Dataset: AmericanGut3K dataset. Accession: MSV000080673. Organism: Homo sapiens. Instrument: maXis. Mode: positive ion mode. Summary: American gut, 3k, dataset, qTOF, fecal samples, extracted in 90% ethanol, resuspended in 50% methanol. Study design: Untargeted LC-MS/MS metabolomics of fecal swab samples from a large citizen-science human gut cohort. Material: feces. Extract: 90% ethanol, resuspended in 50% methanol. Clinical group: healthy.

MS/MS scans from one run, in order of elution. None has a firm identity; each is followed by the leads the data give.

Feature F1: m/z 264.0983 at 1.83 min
91.0514(6),129.0284(20) = C4H5N2O3+,132.0455(7),146.0608(13),171.0401(100) = C6H7N2O4+ loss of C6H7N,172.0396(9) = C10H6NO2+ loss of C2H8N2O2,174.0538(30) = C10H8NO2+ loss of C2H6N2O2,175.0586(8),262.1339(12),264.0995(21) = precursor
Interpretation: C12H14N3O4+; most likely C12H13N3O4 as [M+H]+. No structure assigned. (p = 0.79)

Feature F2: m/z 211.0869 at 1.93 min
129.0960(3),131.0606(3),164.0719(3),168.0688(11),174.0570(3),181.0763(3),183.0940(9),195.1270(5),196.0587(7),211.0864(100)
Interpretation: C13H11N2O+; most likely C13H10N2O as [M+H]+. No structure assigned.

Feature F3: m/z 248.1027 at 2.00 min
85.0378(10),94.0667(11),113.0347(9) = C4H5N2O2+,151.0980(8),154.9917(7),155.0448(100) = C6H7N2O3+ loss of C6H7N,158.0629(8),174.0547(20) = C10H8NO2+ loss of C2H6N2O,238.0954(7),248.1035(24)
Interpretation: C12H14N3O3+; most likely C12H13N3O3 as [M+H]+. No structure assigned. (p = 0.84)
